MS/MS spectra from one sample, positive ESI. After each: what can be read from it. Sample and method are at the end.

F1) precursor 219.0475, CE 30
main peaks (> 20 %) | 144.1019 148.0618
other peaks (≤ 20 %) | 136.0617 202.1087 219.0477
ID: No confident formula. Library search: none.

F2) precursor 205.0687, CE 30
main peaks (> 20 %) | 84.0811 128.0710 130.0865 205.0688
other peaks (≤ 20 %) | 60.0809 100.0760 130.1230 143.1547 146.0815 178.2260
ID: Small ions: 128.0710 C6H10NO2+, 100.0760 C5H10NO+, 84.0811 C5H10N+. Commonly read as 84.0811 (lysine or pipecolate immonium), though other structures fit. No confident formula. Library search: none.

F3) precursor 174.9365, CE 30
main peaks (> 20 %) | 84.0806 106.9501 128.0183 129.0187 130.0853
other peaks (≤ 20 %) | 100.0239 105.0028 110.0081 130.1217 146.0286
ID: No confident formula. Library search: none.

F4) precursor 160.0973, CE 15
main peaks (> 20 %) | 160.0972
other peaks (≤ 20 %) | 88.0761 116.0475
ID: Tentative composition C7H14NO3+. Estimated probability 0.70.
Peak assignments: m/z 88.0761 C4H10NO+ (C3H4O2 lost) | m/z 160.0972 C7H14NO3+ precursor

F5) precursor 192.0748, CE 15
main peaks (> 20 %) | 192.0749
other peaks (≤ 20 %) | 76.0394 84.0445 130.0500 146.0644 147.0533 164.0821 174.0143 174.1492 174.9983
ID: Likely formula C7H11N3O2 ([M+Na]+, ion C7H11N3NaO2+). A better scan would help confirm this. Estimated probability 0.83.
Ranked candidates for C7H11N3O2 [M+Na]+: 1-Methyl-L-histidine, Cn1cnc(CC(N)C(=O)O)c1, p=0.24 | 3-methylhistidine, Cn1cncc1CC(N)C(=O)O, p=0.03 | none of these, p=0.73
Peak assignments: m/z 76.0394 C2H6NO2+ | m/z 84.0445 C4H6NO+ | m/z 130.0500 C6H7N2Na+• | m/z 147.0533 C6H8N2NaO+ (CH3NO lost) | m/z 192.0749 C7H11N3NaO2+ precursor

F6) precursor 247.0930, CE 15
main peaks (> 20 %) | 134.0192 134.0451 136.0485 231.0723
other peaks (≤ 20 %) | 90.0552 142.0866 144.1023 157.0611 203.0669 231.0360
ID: Tentative composition C9H15N2O6+. This ion alone may not settle the call. Estimated probability 0.78.
Peak assignments: m/z 90.0552 C3H8NO2+ | m/z 134.0451 C4H8NO4+ | m/z 142.0866 C7H12NO2+ | m/z 144.1023 C7H14NO2+ | m/z 157.0611 C6H9N2O3+ (C3H6O3 lost) | m/z 203.0669 C7H11N2O5+ (C2H4O lost)

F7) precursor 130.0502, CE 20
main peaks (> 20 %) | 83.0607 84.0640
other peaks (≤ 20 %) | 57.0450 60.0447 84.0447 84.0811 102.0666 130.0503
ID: Tentative composition C5H8NO3+. Some main peaks are unassigned, so the spectrum may be mixed.

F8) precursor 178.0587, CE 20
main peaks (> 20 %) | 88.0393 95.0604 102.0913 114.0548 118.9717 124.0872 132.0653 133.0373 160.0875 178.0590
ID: Composition C6H9N3NaO2+; not identified further. A better scan would help confirm this.

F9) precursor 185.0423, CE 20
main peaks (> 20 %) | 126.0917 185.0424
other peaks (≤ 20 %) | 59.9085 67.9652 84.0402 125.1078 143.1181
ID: Tentative composition C6H10NaO5+. The call may need more than this one scan.

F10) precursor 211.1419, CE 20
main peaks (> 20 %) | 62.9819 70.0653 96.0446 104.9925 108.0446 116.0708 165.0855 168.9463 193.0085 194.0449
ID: Small ions: 116.0708 C5H10NO2+, 70.0653 C4H8N+. Commonly read as 70.0653 (proline immonium), though other structures fit. No confident formula. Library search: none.

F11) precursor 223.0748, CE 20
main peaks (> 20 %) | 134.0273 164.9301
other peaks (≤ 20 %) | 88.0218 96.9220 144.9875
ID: Tentative composition C7H15N2O4S+. The call may need more than this one scan. Some main peaks are unassigned, so the spectrum may be mixed.

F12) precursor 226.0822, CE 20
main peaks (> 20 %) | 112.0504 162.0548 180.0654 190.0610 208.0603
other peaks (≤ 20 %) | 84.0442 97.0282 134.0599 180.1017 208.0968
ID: Likely formula C9H11N3O4 ([M+H]+, ion C9H12N3O4+). Estimated probability 0.75.
Peak assignments: m/z 84.0442 C4H6NO+ | m/z 97.0282 C5H5O2+ | m/z 112.0504 C4H6N3O+ | m/z 134.0599 C8H8NO+ (CH4N2O3 lost) | m/z 190.0610 C9H8N3O2+ (2 H2O lost)

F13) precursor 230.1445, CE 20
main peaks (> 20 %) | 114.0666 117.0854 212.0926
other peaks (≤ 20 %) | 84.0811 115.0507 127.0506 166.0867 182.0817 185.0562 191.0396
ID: No confident formula. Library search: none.

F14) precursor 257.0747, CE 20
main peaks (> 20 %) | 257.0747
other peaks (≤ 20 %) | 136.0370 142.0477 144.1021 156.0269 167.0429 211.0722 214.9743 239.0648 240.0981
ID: Tentative composition C8H14N2NaO6+. Class: Carboxylic acids and derivatives. Estimated probability 0.84.
Peak assignments: m/z 136.0370 C5H7NNaO2+ | m/z 142.0477 C4H9NNaO3+ | m/z 144.1021 C7H14NO2+ | m/z 156.0269 C4H7NNaO4+ | m/z 167.0429 C5H8N2NaO3+ (C3H6O3 lost) | m/z 239.0648 C8H12N2NaO5+ (H2O lost) | m/z 257.0747 C8H14N2NaO6+ precursor

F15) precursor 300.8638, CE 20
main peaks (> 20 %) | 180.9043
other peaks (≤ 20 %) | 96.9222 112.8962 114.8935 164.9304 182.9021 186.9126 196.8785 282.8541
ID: Likely inorganic or metal-containing ion. Estimated probability 0.80.

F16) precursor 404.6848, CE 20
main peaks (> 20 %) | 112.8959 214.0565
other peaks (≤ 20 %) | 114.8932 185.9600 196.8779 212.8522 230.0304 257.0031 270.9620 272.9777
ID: Likely inorganic or metal-containing ion. Estimated probability 0.65.

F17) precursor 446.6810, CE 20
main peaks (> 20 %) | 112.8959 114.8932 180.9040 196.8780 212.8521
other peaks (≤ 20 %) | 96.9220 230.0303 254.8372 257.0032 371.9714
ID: Likely inorganic or metal-containing ion. Estimated probability 0.80.

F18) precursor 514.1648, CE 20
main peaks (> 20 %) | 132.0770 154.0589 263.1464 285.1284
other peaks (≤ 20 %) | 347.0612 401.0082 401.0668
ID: Formula candidates: C25H28N3O7S+, score 0.42. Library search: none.

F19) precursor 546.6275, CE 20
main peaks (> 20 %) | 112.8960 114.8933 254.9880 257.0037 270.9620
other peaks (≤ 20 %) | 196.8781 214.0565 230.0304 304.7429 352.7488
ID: Likely inorganic or metal-containing ion. Estimated probability 0.65.

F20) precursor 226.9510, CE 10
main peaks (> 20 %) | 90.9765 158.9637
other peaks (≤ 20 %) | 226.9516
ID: Reads as salt cluster ion (C3H3O6Na4+). A better scan would help confirm this. Estimated probability 0.95.

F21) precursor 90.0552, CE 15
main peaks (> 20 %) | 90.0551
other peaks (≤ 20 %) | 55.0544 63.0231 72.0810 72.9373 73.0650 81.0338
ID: Composition C3H8NO2+; not identified further.

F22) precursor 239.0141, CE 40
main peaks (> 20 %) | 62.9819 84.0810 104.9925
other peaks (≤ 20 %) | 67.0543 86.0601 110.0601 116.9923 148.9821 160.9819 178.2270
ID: Precursor loses C6H8O6 to 62.9819. No confident formula. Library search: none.

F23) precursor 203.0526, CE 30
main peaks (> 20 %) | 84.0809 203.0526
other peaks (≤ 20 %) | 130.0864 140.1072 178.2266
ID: No confident formula. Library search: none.

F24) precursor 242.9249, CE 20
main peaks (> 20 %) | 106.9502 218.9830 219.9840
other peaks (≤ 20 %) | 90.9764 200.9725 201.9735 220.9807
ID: Likely inorganic or metal-containing ion. Estimated probability 0.80.

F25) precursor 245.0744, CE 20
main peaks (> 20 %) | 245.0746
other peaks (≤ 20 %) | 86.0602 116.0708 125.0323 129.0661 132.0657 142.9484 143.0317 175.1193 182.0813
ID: Small ions: 132.0657 C5H10NO3+, 129.0661 C5H9N2O2+, 116.0708 C5H10NO2+, 86.0602 C4H8NO+. Formula candidates: C7H14N2NaO6+, score 0.12. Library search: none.

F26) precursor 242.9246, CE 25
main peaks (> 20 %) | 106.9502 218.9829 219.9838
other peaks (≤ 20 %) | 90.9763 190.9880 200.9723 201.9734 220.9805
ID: Likely inorganic or metal-containing ion. Estimated probability 0.80.

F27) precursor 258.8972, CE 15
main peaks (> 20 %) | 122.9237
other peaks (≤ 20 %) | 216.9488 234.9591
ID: Likely inorganic or metal-containing ion. Estimated probability 0.80.

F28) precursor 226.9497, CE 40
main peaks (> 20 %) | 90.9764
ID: Likely inorganic or metal-containing ion. Estimated probability 0.80.

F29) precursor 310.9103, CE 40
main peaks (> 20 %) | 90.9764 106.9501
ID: Likely inorganic or metal-containing ion. Estimated probability 0.80.

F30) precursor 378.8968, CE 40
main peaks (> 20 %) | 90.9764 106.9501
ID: Likely inorganic or metal-containing ion. Estimated probability 0.80.

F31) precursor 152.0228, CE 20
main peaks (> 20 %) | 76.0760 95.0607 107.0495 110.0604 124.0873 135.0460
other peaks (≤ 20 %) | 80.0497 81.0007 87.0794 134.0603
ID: No confident formula. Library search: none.

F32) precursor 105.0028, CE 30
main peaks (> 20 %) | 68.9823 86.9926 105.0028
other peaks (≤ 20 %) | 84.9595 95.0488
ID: Precursor loses H2O to 86.9926, 2 H2O to 68.9823. No confident formula. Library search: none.

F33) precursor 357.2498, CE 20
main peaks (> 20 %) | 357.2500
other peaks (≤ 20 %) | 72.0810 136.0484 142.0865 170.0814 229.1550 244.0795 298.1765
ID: Precursor loses C3H9N to 298.1765. Formula candidates: C17H33N4O4+, score 0.74. If right, neutral C17H32N4O4, [M+H]+. Assuming C17H33N4O4+: peaks explained: 298.1765 C14H24N3O4+, 229.1550 C11H21N2O3+, 170.0814 C8H12NO3+, 142.0865 C7H12NO2+, 72.0810 C4H10N+. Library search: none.

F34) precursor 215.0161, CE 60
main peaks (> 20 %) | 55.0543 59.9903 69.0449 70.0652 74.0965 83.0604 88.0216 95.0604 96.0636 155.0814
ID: No confident formula. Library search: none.

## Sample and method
Source given for the study: Homo sapiens
Title: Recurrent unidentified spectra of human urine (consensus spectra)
